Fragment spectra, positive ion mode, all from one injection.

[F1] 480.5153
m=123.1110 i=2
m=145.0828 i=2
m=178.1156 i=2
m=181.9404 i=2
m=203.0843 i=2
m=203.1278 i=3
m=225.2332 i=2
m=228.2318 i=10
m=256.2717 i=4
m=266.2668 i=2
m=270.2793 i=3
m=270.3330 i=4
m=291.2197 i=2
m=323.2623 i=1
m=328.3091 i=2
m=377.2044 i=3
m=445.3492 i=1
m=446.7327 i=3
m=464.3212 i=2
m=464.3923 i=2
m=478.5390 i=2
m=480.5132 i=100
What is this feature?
Ion formula probably C32H66NO+. This scan alone may not settle the call. Elutes at 566 s.

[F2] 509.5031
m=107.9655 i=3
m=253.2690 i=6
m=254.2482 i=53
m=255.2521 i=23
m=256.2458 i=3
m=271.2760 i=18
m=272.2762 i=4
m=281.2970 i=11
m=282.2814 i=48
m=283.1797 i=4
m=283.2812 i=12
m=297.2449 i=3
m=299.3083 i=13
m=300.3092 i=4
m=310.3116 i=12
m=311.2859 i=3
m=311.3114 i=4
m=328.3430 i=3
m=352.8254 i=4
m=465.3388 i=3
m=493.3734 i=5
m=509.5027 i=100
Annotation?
Ion formula probably C32H65N2O2+. This scan alone may not settle the call. Elutes at 581 s.

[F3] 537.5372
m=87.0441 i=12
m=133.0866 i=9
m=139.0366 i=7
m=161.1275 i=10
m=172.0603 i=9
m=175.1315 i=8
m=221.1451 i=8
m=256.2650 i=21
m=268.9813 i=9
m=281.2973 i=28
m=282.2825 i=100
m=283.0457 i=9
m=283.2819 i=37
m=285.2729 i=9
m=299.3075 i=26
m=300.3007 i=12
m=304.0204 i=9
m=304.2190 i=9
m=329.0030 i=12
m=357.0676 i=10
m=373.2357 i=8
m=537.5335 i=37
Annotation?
Ion formula probably C34H69N2O2+. This scan alone may not settle the call. Elutes at 547 s.

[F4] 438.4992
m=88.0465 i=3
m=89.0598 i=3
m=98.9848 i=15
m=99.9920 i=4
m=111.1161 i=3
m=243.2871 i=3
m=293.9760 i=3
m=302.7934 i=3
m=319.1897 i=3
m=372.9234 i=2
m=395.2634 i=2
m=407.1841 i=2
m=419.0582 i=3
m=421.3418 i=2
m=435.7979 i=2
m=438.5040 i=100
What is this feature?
Fragments with one fitting formula: 111.1161 C8H15+, 89.0598 C4H9O2+. Elutes at 582 s.

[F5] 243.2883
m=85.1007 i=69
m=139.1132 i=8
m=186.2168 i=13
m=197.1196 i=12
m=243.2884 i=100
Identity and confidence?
Ion formula probably C16H36N+. What was isolated is the M+1 isotope of that ion. Confidence 0.55. Elutes at 595 s.

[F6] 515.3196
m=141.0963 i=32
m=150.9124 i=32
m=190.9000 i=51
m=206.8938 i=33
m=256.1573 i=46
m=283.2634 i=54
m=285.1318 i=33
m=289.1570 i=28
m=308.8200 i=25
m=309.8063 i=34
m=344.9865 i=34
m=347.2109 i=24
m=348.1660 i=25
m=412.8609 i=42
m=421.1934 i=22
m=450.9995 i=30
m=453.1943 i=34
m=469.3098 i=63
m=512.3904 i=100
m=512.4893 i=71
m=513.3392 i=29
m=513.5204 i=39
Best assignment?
Ion formula probably C27H47O9+. This scan alone may not settle the call. Elutes at 576 s.

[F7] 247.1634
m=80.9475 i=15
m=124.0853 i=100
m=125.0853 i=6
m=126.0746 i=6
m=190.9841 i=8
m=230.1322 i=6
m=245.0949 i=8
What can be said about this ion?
Ion formula probably C11H23N2O4+. This scan alone may not settle the call. Elutes at 573 s.

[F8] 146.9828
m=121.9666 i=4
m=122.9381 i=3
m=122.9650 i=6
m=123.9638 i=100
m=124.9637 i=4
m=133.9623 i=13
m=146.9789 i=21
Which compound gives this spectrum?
Likely inorganic or metal-containing ion. Confidence 0.80. Elutes at 600 s.

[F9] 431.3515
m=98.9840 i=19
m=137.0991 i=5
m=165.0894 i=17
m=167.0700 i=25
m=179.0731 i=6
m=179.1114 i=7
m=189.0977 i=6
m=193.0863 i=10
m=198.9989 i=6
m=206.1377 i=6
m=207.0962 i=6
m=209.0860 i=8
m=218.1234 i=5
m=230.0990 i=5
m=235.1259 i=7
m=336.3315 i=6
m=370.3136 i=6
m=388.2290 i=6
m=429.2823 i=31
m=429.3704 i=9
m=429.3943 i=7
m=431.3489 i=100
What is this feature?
Ion formula probably C28H47O3+. Elutes at 553 s.

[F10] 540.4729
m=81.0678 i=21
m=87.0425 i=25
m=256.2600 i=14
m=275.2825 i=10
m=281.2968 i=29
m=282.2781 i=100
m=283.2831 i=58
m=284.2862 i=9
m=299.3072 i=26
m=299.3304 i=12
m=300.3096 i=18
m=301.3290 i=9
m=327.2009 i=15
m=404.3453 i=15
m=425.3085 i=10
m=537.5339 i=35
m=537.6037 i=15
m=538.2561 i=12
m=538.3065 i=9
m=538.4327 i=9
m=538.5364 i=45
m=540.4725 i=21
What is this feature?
Ion formula probably C34H63NNaO2+. Another ion of the same compound would help confirm this. Some main peaks are unassigned, so the spectrum may be mixed. Elutes at 564 s.

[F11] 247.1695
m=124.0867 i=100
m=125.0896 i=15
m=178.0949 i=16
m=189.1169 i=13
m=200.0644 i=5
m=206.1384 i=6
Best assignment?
Ion formula probably C16H23O2+. This scan alone may not settle the call. Some main peaks are unassigned, so the spectrum may be mixed. Elutes at 569 s.

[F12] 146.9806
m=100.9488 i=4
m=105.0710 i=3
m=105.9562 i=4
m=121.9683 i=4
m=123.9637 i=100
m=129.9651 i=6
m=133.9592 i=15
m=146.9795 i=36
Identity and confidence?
Likely inorganic or metal-containing ion. Confidence 0.80. Elutes at 597 s.

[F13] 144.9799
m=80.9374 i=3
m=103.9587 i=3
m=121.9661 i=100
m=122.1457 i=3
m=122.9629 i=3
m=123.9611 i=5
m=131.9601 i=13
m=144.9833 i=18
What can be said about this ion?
Likely inorganic or metal-containing ion. Confidence 0.80. Elutes at 581 s.

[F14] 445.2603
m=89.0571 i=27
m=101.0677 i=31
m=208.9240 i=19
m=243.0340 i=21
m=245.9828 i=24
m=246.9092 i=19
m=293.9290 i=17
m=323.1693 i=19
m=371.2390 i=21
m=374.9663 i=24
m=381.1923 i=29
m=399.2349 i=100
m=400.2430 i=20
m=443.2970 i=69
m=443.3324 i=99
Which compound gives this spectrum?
Ion formula probably C27H33N4O2+. This scan alone may not settle the call. Elutes at 615 s.

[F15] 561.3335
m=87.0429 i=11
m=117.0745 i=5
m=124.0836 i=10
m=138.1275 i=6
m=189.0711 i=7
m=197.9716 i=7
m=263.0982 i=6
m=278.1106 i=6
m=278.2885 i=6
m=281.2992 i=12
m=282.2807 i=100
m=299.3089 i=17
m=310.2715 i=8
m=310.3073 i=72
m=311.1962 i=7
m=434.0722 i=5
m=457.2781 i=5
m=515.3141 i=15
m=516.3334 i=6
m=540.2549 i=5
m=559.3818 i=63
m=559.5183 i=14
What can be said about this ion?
Fragments with one fitting formula: 138.1275 C9H16N+, 87.0429 C4H7O2+. Elutes at 558 s.

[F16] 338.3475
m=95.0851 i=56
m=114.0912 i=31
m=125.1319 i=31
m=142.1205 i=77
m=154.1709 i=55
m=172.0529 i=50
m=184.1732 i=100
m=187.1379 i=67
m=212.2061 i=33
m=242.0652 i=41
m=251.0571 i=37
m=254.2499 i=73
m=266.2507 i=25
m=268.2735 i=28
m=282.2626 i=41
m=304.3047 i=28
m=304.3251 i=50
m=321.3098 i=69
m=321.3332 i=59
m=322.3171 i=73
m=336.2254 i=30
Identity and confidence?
Fragments with one fitting formula: 125.1319 C9H17+, 95.0851 C7H11+. Elutes at 560 s.

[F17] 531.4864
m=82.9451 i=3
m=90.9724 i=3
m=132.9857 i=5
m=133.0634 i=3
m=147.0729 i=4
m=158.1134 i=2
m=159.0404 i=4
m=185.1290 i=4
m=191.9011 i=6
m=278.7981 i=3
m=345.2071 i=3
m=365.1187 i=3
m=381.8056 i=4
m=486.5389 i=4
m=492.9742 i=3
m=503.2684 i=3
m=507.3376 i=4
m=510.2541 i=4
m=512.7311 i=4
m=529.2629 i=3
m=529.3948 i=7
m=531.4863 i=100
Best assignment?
Ion formula probably C32H64N2NaO2+. Another ion of the same compound would help confirm this. Elutes at 582 s.

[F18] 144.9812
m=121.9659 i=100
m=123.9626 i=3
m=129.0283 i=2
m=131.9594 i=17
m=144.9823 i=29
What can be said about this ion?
Likely inorganic or metal-containing ion. Confidence 0.80. Elutes at 614 s.

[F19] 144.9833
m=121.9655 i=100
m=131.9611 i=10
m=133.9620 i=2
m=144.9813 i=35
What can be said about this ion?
Likely inorganic or metal-containing ion. Confidence 0.80. Elutes at 609 s.

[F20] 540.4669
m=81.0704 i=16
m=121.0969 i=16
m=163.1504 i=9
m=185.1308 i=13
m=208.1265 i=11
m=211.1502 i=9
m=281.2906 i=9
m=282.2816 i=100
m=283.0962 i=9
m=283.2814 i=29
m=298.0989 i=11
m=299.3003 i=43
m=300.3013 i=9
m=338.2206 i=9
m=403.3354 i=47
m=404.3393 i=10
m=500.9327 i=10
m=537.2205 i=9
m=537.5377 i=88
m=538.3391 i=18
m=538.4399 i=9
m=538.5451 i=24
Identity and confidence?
Fragments with one fitting formula: 121.0969 C4H13N2O2+, 81.0704 C6H9+. Elutes at 565 s.

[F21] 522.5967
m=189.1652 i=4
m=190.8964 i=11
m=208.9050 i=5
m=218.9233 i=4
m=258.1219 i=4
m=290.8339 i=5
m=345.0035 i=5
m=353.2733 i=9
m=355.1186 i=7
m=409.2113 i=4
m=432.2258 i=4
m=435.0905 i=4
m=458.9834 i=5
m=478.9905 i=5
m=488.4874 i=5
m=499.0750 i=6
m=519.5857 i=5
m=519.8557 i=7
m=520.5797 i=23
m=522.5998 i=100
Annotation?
Ion formula C36H76N+; adduct and structure open. Elutes at 608 s.

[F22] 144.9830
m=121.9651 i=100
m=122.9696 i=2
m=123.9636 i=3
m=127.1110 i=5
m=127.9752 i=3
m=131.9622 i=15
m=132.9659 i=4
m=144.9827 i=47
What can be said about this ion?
Likely inorganic or metal-containing ion. Confidence 0.80. Elutes at 579 s.

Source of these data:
MS platform: maXis
Study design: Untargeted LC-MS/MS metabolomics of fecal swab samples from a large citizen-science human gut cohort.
Run type: blank
Title: AmericanGut3K dataset
